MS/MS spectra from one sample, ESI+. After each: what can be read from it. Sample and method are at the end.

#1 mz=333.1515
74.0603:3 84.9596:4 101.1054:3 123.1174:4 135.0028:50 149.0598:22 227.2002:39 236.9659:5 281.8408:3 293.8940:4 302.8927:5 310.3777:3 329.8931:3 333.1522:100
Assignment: By mass alone: 123.1174 C9H15+, 74.0603 C3H8NO+. Retention 3.1 min.

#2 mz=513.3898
81.0699:4 84.0808:8[C5H10N+] 123.1169:8[C9H15+] 130.1227:100[C7H16NO+] 131.1261:2 156.1380:5[C9H18NO+] 171.1373:2 184.1697:26[C11H22NO+] 202.1073:5[C9H16NO4+] 212.2016:2 302.1954:4[C15H28NO5+] 324.2154:2 413.3008:5[C22H41N2O5+] 513.3898:57[precursor]
Assignment: [M+H]+ of C28H52N2O6; a weak lead is CCCON1C(C)(C)CC(OC(=O)CCC(=O)OC2CC(C)(C)N(OCCC)C(C)(C)C2)CC1(C)C or something close to it. Retention 2.8 min.

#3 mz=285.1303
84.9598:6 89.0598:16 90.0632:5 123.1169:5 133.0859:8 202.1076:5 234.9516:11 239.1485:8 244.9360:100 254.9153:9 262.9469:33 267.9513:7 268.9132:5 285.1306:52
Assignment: Ion formula probably C12H22NaO6+. Another ion of the same compound would help confirm this. Much of the strong signal is not assigned to this ion. Retention 3.1 min.

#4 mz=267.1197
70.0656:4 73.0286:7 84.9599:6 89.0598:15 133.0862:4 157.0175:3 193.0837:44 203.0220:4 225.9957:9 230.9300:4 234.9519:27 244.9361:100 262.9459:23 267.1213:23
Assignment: Ion formula probably C12H20NaO5+. Another ion of the same compound would help confirm this. Much of the strong signal is not assigned to this ion. Retention 3.0 min.

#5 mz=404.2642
75.0443:2 81.0700:9[C6H9+] 84.0809:7[C5H10N+] 90.0913:9[C4H12NO+] 123.1169:22[C9H15+] 130.1227:100[C7H16NO+] 131.1263:3 156.1385:5[C9H18NO+] 175.0602:3 212.2010:2 232.9283:4 250.9384:2 362.8718:2 404.2646:32[precursor]
Assignment: Ion formula probably C20H38NO7+. Retention 2.8 min.

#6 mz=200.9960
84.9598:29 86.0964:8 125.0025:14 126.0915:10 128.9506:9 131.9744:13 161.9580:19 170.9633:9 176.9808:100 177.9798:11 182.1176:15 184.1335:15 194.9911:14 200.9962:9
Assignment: Likely inorganic or metal-containing ion. A better scan would help confirm this. Retention 2.8 min.

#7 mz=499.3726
59.0496:2 72.0286:2 84.0808:11[C5H10N+] 102.0912:3 116.1069:100[C6H14NO+] 123.1167:6[C9H15+] 142.1229:3 184.1697:32[C11H22NO+] 202.1073:4 302.1930:3 499.3746:52[precursor]
Assignment: Ion formula probably C27H51N2O6+. Retention 2.5 min.
Possible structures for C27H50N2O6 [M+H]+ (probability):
CCCON1C(C(C)C)CC(OC(=O)CC(=O)OC2CC(C(C)C)N(OC)C(C)(C)C2)CC1(C)C 12%
CCCON1C(C)(C)CC(OC(=O)CC(=O)OC2CC(C)(C)N(OCCC)C(C)(C)C2)CC1(C)C 8%
CC1(C)CC(OC(=O)CCCC(=O)OC2CC(C)(C)N(CCO)C(C)(C)C2)CC(C)(C)N1CCO (in silico) 3%
other 77%

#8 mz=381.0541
84.9599:6 208.0397:25 226.0506:10[C13H8NO3+] 232.9279:5 279.0904:5 317.0390:6 335.0119:3 335.0477:30[C18H11N2O3S+ (loss of CH2O2)] 353.0594:83[C18H13N2O4S+ (loss of CO)] 354.0617:9 363.0437:100[C19H11N2O4S+ (loss of H2O)] 364.0465:9 371.0703:77 381.0548:23[precursor]
Assignment: Ion formula probably C19H13N2O5S+. Retention 2.3 min.

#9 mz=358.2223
81.0699:7[C6H9+] 84.0808:3 87.0441:33[C4H7O2+] 102.0913:3 104.0705:4[C4H10NO2+] 115.0390:5[C5H7O3+] 123.1168:27[C9H15+] 144.1020:100[C7H14NO2+] 145.1055:3 170.1173:4 202.1075:3 318.8817:3 327.8851:3 358.2229:30[precursor]
Assignment: C18H32NO6+; most likely C18H31NO6 as [M+H]+. No structure assigned. Retention 2.6 min.

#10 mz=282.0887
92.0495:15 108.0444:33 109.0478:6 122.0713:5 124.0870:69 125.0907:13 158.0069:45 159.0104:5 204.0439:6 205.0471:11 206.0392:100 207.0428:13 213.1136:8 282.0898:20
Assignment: By mass alone: 124.0870 C6H10N3+, 108.0444 C6H6NO+, 92.0495 C6H6N+. Retention 2.3 min.

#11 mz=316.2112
62.0605:6[C2H8NO+] 81.0702:11[C6H9+] 84.9598:8 102.0553:14[C4H8NO2+] 102.0914:100[C5H12NO+] 122.0967:7[C8H12N+] 123.1167:23[C9H15+] 149.0599:15[C9H9O2+] 216.1236:8[C10H18NO4+] 232.9277:18 250.9382:14 257.9678:8 290.9031:8 316.2107:56[precursor]
Assignment: C16H30NO5+; most likely C16H29NO5 as [M+H]+. No structure assigned. Retention 2.3 min.
Possible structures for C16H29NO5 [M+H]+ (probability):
COC(=O)CCC(=O)OCCN1C(C)(C)CC(O)CC1(C)C 20%
COC(=O)CCC(=O)OC1CC(C)(C)N(CCO)C(C)(C)C1 (in silico) 6%
other 74%

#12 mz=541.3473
58.0656:51[C3H8N+] 81.0702:13[C6H9+] 84.0809:17[C5H10N+] 102.0912:3 123.1168:38[C9H15+] 140.1434:77[C9H18N+] 145.0495:15[C6H9O4+] 202.1073:100[C9H16NO4+] 203.1109:3 228.1236:2 258.1697:3 284.1861:12[C15H26NO4+] 341.2442:36[C18H33N2O4+] 541.3487:52[precursor]
Assignment: Ion formula probably C28H49N2O8+. Retention 2.8 min.

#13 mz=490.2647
81.0700:9[C6H9+] 84.0809:10[C5H10N+] 99.0440:7[C5H7O2+] 102.0914:10[C5H12NO+] 115.0390:8[C5H7O3+] 123.1168:25[C9H15+] 159.0653:32[C7H11O4+] 176.0919:4[C7H14NO4+] 216.1233:100 217.1270:6 242.1390:4 258.1332:4[C12H20NO5+] 276.1438:4[C12H22NO6+] 490.2647:17[precursor]
Assignment: Ion formula probably C24H36N5O6+. This spectrum alone may not be enough to confirm it. Retention 2.9 min.

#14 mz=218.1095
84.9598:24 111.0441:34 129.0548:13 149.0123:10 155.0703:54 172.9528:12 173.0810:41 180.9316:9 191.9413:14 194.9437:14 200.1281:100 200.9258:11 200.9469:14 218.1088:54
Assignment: No annotation. Retention 2.7 min.

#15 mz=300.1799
69.0702:9[C5H9+] 86.0602:51[C4H8NO+] 89.0598:100[C4H9O2+] 100.0757:30[C5H10NO+] 112.0758:14[C6H10NO+] 123.1169:11[C9H15+] 133.0860:55[C6H13O3+] 168.1384:88[C10H18NO+] 177.1122:16[C8H17O4+] 204.9333:20 248.9393:17 276.9553:11 283.1746:38 300.1797:29[precursor]
Assignment: Ion formula probably C15H26NO5+. Another ion of the same compound would help confirm this. Retention 2.7 min.

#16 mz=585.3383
102.0915:11[C5H12NO+] 114.0552:12[C5H8NO2+] 123.1172:27[C9H15+] 159.0659:11[C7H11O4+] 170.1177:28[C9H16NO2+] 184.8261:5 202.1074:26[C9H16NO4+] 216.1228:100[C10H18NO4+] 371.2158:8 393.3926:5 489.1872:5 491.1649:6 523.6247:5 585.3397:27[precursor]
Assignment: Ion formula probably C29H49N2O10+. Retention 3.1 min.

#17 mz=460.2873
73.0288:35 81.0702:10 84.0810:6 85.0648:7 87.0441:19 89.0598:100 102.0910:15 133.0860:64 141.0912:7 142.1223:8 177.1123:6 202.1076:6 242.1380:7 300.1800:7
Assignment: By mass alone: 141.0912 C8H13O2+, 133.0860 C6H13O3+, 89.0598 C4H9O2+, 87.0441 C4H7O2+, 85.0648 C5H9O+, 84.0810 C5H10N+, 81.0702 C6H9+, 73.0288 C3H5O2+. Retention 3.0 min.

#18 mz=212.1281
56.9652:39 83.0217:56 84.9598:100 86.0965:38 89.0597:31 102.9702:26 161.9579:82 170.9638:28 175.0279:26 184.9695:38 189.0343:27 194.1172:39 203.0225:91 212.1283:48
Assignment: C11H18NO3+; most likely C11H17NO3 as [M+H]+. No structure assigned. Much of the strong signal is not assigned to this ion. Retention 2.4 min.

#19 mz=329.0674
73.0288:14[C3H5O2+] 89.0598:50 90.0631:5 123.0417:14[C5H8NaO2+] 133.0862:28 134.0891:9 137.0579:11[C6H10NaO2+] 183.0634:10[C8H8N4Na+] 197.0787:21[C8H11N3O3+•] 232.9287:13 255.1213:11 283.1749:18 286.9319:19 329.0677:100[precursor]
Assignment: C13H14N4NaO3S+; most likely C13H14N4O3S as [M+Na]+. No structure assigned. Another ion of the same compound would help confirm this. Retention 2.3 min.

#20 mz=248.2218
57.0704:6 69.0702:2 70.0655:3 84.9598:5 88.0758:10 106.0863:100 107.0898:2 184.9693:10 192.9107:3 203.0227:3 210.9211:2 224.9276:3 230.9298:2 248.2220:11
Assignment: Candidate ion formulas, none certain: C13H30NO3+ 0.51. Assuming C13H30NO3+: main product ions: 106.0863 C4H12NO2+, 88.0758 C4H10NO+, 57.0704 C4H9+. Retention 2.3 min.

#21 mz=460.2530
81.0701:10[C6H9+] 84.0810:11[C5H10N+] 89.0598:16[C4H9O2+] 99.0440:9[C5H7O2+] 102.0915:10[C5H12NO+] 115.0387:8[C5H7O3+] 123.1168:34[C9H15+] 133.0859:10[C6H13O3+] 145.0497:9[C6H9O4+] 159.0653:22[C7H11O4+] 189.0761:7[C8H13O5+] 216.1232:100[C10H18NO4+] 246.1337:31[C11H20NO5+] 460.2535:29[precursor]
Assignment: Ion formula probably C22H38NO9+. Retention 2.8 min.

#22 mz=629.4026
81.0699:7[C6H9+] 84.0809:13[C5H10N+] 102.0914:100[C5H12NO+] 123.1168:13[C9H15+] 128.1069:4[C7H14NO+] 202.1085:5 246.1350:24[C14H18N2O2+•] 246.1557:4 385.2717:5[C20H37N2O5+] 629.4008:21[precursor]
Assignment: Ion formula probably C32H57N2O10+. Retention 2.8 min.
Possible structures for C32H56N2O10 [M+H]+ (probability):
CC1(C)CC(OC(=O)CCC(=O)OCCOC(=O)CCC(=O)OC2CC(C)(C)N(CCO)C(C)(C)C2)CC(C)(C)N1CCO (in silico) 14%
other 86%

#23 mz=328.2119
81.0700:4[C6H9+] 84.0809:14[C5H10N+] 85.0649:9[C5H9O+] 89.0598:34 99.0442:7[C5H7O2+] 102.0914:6[C5H12NO+] 123.1170:5[C9H15+] 133.0859:19 171.0653:23[C8H11O4+] 188.0917:20[C8H14NO4+] 228.1232:100[C11H18NO4+] 229.1267:6 286.9327:5 328.2116:89[precursor]
Assignment: Ion formula probably C17H30NO5+. Retention 2.5 min.

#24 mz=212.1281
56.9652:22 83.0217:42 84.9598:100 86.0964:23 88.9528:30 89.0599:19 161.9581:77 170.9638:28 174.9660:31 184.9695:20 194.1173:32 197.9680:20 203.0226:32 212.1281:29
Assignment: Ion formula probably C11H18NO3+. Much of the strong signal is not assigned to this ion. Retention 3.1 min.

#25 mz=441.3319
58.0656:7[C3H8N+] 81.0701:3 84.0809:4[C5H10N+] 102.0914:100[C5H12NO+] 103.0950:3 123.1168:11[C9H15+] 128.1071:3 140.1068:4 140.1434:11[C9H18N+] 184.1698:3 258.1694:4[C13H24NO4+] 302.1966:3 441.3327:49[precursor]
Assignment: C24H45N2O5+; most likely C24H44N2O5 as [M+H]+. No structure assigned. Retention 2.5 min.
Possible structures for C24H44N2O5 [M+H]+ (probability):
CC1(C)CC(OC(=O)CCC(=O)OC2CC(C)(C)N(CCO)C(C)(C)C2)CC(C)(C)N1 (in silico) 16%
other 84%

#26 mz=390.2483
57.0703:3 71.0859:5[C5H11+] 81.0701:8[C6H9+] 84.0809:7[C5H10N+] 89.0597:5[C4H9O2+] 90.0914:11[C4H12NO+] 123.1168:26[C9H15+] 130.1227:100[C7H16NO+] 149.0234:33[C8H5O3+] 156.1385:4[C9H18NO+] 320.9019:4 348.8981:5 366.9071:5 390.2487:42[precursor]
Assignment: Ion formula probably C19H36NO7+. Retention 2.5 min.

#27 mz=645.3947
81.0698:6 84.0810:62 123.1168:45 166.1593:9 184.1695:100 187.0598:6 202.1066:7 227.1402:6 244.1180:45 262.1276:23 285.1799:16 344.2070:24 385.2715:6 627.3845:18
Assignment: Candidate ion formulas, none certain: C32H57N2O11+ 0.45. Losses from the precursor: H2O to 627.3845. By mass alone: 166.1593 C11H20N+, 123.1168 C9H15+, 84.0810 C5H10N+, 81.0698 C6H9+. Retention 2.4 min.

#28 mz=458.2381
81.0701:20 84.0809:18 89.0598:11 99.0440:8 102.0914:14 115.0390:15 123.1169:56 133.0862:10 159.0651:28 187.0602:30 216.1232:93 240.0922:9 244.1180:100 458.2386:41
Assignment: Candidate ion formulas, none certain: C22H36NO9+ 0.77. Assuming C22H36NO9+: main product ions: 244.1180 C11H18NO5+, 216.1232 C10H18NO4+, 187.0602 C8H11O5+, 159.0651 C7H11O4+, 133.0862 C6H13O3+, 123.1169 C9H15+, 115.0390 C5H7O3+, 99.0440 C5H7O2+, 89.0598 C4H9O2+, 81.0701 C6H9+. Retention 2.6 min.

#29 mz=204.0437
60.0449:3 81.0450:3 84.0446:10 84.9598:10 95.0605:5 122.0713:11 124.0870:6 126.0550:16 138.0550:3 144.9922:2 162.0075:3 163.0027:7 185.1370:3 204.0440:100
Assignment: Ion formula probably C14H6NO+. May be an in-source fragment. Retention 2.3 min.

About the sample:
Instrument: Q Exactive
Study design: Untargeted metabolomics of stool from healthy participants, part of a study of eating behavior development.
Method: C18 RP-UHPLC, Q Exactive, positive mode
Run type: blank
Study: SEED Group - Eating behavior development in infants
